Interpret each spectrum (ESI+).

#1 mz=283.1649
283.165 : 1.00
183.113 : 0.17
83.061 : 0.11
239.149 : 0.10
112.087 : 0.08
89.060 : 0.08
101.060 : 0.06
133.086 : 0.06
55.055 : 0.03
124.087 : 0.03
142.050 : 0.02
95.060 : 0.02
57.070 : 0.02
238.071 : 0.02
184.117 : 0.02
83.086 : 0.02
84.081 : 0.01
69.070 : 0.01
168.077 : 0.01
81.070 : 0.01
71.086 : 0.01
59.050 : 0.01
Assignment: Tentative composition C14H23N2O4+. This spectrum alone may not be enough to confirm it. Estimated probability 0.68. RT = 64 s.
Assigned peaks: 283.165: C14H23N2O4+ precursor; 183.113: C9H15N2O2+; 142.050: C6H8NO3+; 101.060: C5H9O2+; 95.060: C5H7N2+; 84.081: C5H10N+; 83.086: C6H11+; 83.061: C4H7N2+; 81.070: C6H9+; 71.086: C5H11+; 69.070: C5H9+; 59.050: C3H7O+; 57.070: C4H9+; 55.055: C4H7+

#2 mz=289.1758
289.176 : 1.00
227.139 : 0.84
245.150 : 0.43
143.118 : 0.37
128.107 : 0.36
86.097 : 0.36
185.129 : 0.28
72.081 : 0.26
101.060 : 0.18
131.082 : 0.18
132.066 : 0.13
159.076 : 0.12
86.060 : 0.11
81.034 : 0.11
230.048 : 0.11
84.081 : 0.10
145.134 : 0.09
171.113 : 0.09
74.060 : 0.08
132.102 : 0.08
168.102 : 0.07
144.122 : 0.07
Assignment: Tentative composition C13H25N2O5+. This scan alone may not settle the call. Estimated probability 0.81. RT = 56 s.
Assigned peaks: 289.176: C13H25N2O5+ precursor; 245.150: C11H21N2O4+ loss of C2H4O; 227.139: C11H19N2O3+ loss of C2H6O2; 185.129: C9H17N2O2+; 171.113: C8H15N2O2+; 168.102: C9H14NO2+; 159.076: C6H11N2O3+; 145.134: C7H17N2O+; 143.118: C7H15N2O+; 132.102: C6H14NO2+; 132.066: C5H10NO3+; 131.082: C5H11N2O2+; 128.107: C7H14NO+; 101.060: C5H9O2+; 86.097: C5H12N+; 86.060: C4H8NO+; 84.081: C5H10N+; 81.034: C5H5O+; 74.060: C3H8NO+; 72.081: C4H10N+

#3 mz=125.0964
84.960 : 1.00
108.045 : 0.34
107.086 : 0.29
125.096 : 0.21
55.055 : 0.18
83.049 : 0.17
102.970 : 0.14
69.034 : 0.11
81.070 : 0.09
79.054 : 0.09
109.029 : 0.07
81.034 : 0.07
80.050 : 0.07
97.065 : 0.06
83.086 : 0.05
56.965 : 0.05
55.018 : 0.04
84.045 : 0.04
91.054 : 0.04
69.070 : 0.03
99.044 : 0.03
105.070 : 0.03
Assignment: Ion C8H13O+, likely [M+H]+ of C8H12O; structure open. Some main peaks are unassigned, so the spectrum may be mixed. RT = 63 s

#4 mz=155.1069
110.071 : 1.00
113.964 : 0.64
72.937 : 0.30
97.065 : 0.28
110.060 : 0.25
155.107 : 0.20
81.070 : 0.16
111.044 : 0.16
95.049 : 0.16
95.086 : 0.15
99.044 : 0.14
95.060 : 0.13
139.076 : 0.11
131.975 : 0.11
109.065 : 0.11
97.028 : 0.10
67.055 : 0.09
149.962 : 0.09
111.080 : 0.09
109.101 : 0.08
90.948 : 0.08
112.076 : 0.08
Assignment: Ion C9H15O2+, likely [M+H]+ of C9H14O2; structure open. RT = 43 s

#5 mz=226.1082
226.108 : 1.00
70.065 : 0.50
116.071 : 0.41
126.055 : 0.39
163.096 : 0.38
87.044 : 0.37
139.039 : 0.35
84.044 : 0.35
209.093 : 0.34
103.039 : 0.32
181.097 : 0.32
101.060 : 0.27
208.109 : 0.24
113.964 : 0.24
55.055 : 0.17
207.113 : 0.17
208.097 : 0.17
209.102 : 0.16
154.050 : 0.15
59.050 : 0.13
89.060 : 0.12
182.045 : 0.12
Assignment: Ion C11H16NO4+, likely [M+H]+ of C11H15NO4; structure open. This scan alone may not settle the call. Estimated probability 0.85. RT = 35 s.
Assigned peaks: 226.108: C11H16NO4+ precursor; 208.097: C11H14NO3+ loss of H2O; 182.045: C8H8NO4+ loss of C3H8; 154.050: C7H8NO3+ loss of C4H8O; 139.039: C7H7O3+ loss of C4H9NO; 126.055: C6H8NO2+; 116.071: C5H10NO2+; 103.039: C4H7O3+; 101.060: C5H9O2+; 89.060: C4H9O2+; 87.044: C4H7O2+; 84.044: C4H6NO+; 70.065: C4H8N+; 59.050: C3H7O+; 55.055: C4H7+

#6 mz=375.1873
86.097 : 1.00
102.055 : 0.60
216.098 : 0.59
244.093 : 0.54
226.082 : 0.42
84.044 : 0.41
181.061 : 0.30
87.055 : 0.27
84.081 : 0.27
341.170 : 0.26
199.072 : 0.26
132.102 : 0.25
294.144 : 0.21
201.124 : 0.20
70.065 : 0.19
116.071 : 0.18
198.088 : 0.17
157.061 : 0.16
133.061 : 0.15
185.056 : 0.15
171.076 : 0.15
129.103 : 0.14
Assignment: [M+H]+ of C15H26N4O7; a weak lead is Asn-Glu-Ile, CCC(C)C(NC(=O)C(CCC(=O)O)NC(=O)C(N)CC(N)=O)C(=O)O or something close to it. Estimated probability 0.52. RT = 45 s.
Assigned peaks: 294.144: C14H20N3O4+ loss of CH7NO3; 244.093: C9H14N3O5+; 226.082: C9H12N3O4+; 216.098: C8H14N3O4+; 201.124: C9H17N2O3+; 199.072: C8H11N2O4+; 198.088: C8H12N3O3+; 185.056: C7H9N2O4+; 181.061: C8H9N2O3+; 171.076: C7H11N2O3+; 157.061: C6H9N2O3+; 133.061: C4H9N2O3+; 132.102: C6H14NO2+; 129.103: C6H13N2O+; 116.071: C5H10NO2+; 102.055: C4H8NO2+; 87.055: C3H7N2O+; 86.097: C5H12N+; 84.081: C5H10N+; 84.044: C4H6NO+; 70.065: C4H8N+
Structure candidates for C15H26N4O7 [M+H]+, most likely first: Asn-Glu-Ile, CCC(C)C(NC(=O)C(CCC(=O)O)NC(=O)C(N)CC(N)=O)C(=O)O: 0.34; Asn-Glu-Leu, CC(C)CC(NC(=O)C(CCC(=O)O)NC(=O)C(N)CC(N)=O)C(=O)O: 0.03; something else: 0.63

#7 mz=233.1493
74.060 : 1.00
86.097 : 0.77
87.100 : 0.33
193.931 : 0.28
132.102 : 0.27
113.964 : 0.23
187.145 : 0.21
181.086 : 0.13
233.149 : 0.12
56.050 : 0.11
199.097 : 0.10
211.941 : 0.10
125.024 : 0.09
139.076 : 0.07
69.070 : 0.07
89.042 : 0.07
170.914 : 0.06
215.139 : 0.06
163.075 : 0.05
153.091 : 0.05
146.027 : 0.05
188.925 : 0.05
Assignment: Ion C10H21N2O4+, likely [M+H]+ of C10H20N2O4; structure open. Class: Carboxylic acids and derivatives. Estimated probability 0.83. RT = 46 s.
Assigned peaks: 233.149: C10H21N2O4+ precursor; 215.139: C10H19N2O3+ loss of H2O; 187.145: C9H19N2O2+ loss of CH2O2; 153.091: C9H13O2+ loss of CH8N2O2; 139.076: C8H11O2+ loss of C2H10N2O2; 132.102: C6H14NO2+; 125.024: C6H5O3+; 86.097: C5H12N+; 74.060: C3H8NO+; 69.070: C5H9+; 56.050: C3H6N+
Structure candidates for C10H20N2O4 [M+H]+, most likely first: Threonylleucine, CC(C)CC(NC(=O)C(N)C(C)O)C(=O)O: 0.09; Thr-Ile, CCC(C)C(NC(=O)C(N)C(C)O)C(=O)O: 0.06; something else: 0.85

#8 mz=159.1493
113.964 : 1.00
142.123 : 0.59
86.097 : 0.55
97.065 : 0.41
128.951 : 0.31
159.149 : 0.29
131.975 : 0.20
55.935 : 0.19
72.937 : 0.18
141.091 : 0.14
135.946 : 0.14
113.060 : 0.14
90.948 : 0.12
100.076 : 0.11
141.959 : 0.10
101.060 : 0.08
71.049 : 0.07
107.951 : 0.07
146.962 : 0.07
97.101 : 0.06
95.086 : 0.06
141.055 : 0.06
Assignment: Ion C8H19N2O+, likely [M+H]+ of C8H18N2O; structure open. Some main peaks are unassigned, so the spectrum may be mixed. RT = 46 s

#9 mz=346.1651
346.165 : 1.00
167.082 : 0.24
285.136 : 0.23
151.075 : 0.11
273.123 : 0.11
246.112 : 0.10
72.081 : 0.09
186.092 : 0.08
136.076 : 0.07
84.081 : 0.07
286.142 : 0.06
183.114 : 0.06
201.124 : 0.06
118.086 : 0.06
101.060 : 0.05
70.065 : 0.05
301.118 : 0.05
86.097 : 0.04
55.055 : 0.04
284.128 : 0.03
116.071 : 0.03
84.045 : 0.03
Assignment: Small ions: 167.082 C8H11N2O2+, 136.076 C8H10NO+, 118.086 C5H12NO2+, 116.071 C5H10NO2+, 101.060 C5H9O2+, 86.097 C5H12N+, 84.081 C5H10N+, 84.045 C4H6NO+, 72.081 C4H10N+, 70.065 C4H8N+, 55.055 C4H7+. Possible markers: 136.076 (tyrosine immonium), 86.097 (leucine or isoleucine immonium), 84.081 (lysine or pipecolate immonium). No confident formula. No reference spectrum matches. RT = 68 s

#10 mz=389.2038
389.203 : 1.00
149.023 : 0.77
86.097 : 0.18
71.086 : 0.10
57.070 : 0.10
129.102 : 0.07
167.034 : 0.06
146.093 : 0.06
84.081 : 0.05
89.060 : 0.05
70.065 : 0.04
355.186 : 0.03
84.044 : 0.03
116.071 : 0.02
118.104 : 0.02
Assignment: Ion C16H29N4O7+, likely [M+H]+ of C16H28N4O7; structure open. This scan alone may not settle the call. Estimated probability 0.83. RT = 47 s.
Assigned peaks: 389.203: C16H29N4O7+ precursor; 167.034: C8H7O4+; 149.023: C8H5O3+; 146.093: C5H12N3O2+; 129.102: C6H13N2O+; 89.060: C4H9O2+; 86.097: C5H12N+; 84.081: C5H10N+; 71.086: C5H11+; 70.065: C4H8N+; 57.070: C4H9+

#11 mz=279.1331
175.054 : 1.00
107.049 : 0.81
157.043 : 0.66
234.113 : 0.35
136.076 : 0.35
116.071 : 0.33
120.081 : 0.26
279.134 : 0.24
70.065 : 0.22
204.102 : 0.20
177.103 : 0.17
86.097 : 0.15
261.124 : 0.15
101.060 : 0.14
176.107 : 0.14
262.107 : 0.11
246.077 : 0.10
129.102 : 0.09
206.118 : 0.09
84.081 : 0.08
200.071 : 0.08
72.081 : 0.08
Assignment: Tentative composition C14H19N2O4+. This scan alone may not settle the call. Estimated probability 0.71. RT = 56 s.
Assigned peaks: 279.134: C14H19N2O4+ precursor; 262.107: C14H16NO4+ loss of NH3; 261.124: C14H17N2O3+ loss of H2O; 234.113: C13H16NO3+ loss of CH3NO; 206.118: C12H16NO2+ loss of C2H3NO2; 204.102: C12H14NO2+ loss of C2H5NO2; 200.071: C12H10NO2+ loss of C2H9NO2; 177.103: C10H13N2O+; 176.107: C11H14NO+; 136.076: C8H10NO+; 129.102: C6H13N2O+; 120.081: C8H10N+; 116.071: C5H10NO2+; 107.049: C7H7O+; 101.060: C5H9O2+; 86.097: C5H12N+; 84.081: C5H10N+; 72.081: C4H10N+; 70.065: C4H8N+

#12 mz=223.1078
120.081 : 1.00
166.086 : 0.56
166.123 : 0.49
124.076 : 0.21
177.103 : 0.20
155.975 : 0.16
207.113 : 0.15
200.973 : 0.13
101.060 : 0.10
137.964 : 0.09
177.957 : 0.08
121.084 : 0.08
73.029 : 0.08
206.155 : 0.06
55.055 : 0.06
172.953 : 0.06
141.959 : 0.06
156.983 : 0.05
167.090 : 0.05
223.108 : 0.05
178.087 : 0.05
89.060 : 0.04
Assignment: [M+H]+ of C11H14N2O3; a weak lead is Glycyl-phenylalanine, NCC(=O)NC(Cc1ccccc1)C(=O)O or something close to it. Class: Carboxylic acids and derivatives. Estimated probability 0.58. RT = 66 s.
Assigned peaks: 223.108: C11H15N2O3+ precursor; 178.087: C10H12NO2+ loss of CH3NO; 177.103: C10H13N2O+ loss of CH2O2; 166.086: C9H12NO2+ loss of C2H3NO; 124.076: C7H10NO+ loss of C4H5NO2; 120.081: C8H10N+; 101.060: C5H9O2+; 73.029: C3H5O2+; 55.055: C4H7+
Structure candidates for C11H14N2O3 [M+H]+, most likely first: Glycyl-phenylalanine, NCC(=O)NC(Cc1ccccc1)C(=O)O: 0.58; something else: 0.42

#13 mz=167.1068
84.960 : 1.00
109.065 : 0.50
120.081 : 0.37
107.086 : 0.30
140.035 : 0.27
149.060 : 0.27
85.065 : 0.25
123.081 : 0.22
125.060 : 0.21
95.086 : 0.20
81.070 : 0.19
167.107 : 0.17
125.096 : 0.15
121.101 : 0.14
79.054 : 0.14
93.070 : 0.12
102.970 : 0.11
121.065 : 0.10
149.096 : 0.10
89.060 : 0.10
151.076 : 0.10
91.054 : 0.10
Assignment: Neutral losses: C2H2O to 125.096, C3H6 to 125.060, CH2O2 to 121.101, C2H4O2 to 107.086. Small ions: 151.076 C9H11O2+, 149.096 C10H13O+, 125.096 C8H13O+, 125.060 C7H9O2+, 123.081 C8H11O+, 121.101 C9H13+, 121.065 C8H9O+, 120.081 C8H10N+, 109.065 C7H9O+, 107.086 C8H11+, 95.086 C7H11+, 93.070 C7H9+, 91.054 C7H7+, 89.060 C4H9O2+, 85.065 C5H9O+, 81.070 C6H9+, 79.054 C6H7+. Possible markers: 120.081 (phenylalanine immonium). No confident formula. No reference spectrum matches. RT = 65 s

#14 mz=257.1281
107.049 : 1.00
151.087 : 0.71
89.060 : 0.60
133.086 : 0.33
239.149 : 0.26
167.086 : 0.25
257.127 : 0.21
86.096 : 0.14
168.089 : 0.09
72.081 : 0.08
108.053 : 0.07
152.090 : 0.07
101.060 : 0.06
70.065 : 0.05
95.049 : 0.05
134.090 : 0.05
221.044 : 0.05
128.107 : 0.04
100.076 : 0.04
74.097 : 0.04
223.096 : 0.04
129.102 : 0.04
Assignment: Small ions: 151.087 C8H11N2O+, 133.086 C6H13O3+, 107.049 C7H7O+, 101.060 C5H9O2+, 89.060 C4H9O2+, 86.096 C5H12N+, 72.081 C4H10N+. Possible markers: 133.086 (polyethylene glycol unit), 89.060 (polyethylene glycol unit). No confident formula. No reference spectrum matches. RT = 75 s

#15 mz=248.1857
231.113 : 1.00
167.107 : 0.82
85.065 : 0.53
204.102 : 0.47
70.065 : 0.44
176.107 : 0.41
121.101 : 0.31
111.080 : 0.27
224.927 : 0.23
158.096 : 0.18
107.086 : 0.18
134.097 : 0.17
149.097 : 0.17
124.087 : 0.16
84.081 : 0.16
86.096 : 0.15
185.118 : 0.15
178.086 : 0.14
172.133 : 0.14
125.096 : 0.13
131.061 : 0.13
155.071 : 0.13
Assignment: Tentative composition C12H26NO4+. This scan alone may not settle the call. Estimated probability 0.84. RT = 73 s.
Assigned peaks: 185.118: C10H17O3+ loss of C2H9NO; 172.133: C9H18NO2+ loss of C3H8O2; 167.107: C10H15O2+ loss of C2H11NO2; 149.097: C10H13O+ loss of C2H13NO3; 125.096: C8H13O+; 121.101: C9H13+; 111.080: C7H11O+; 107.086: C8H11+; 85.065: C5H9O+

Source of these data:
Species: Homo sapiens
Mass spectrometer: Q Exactive
Study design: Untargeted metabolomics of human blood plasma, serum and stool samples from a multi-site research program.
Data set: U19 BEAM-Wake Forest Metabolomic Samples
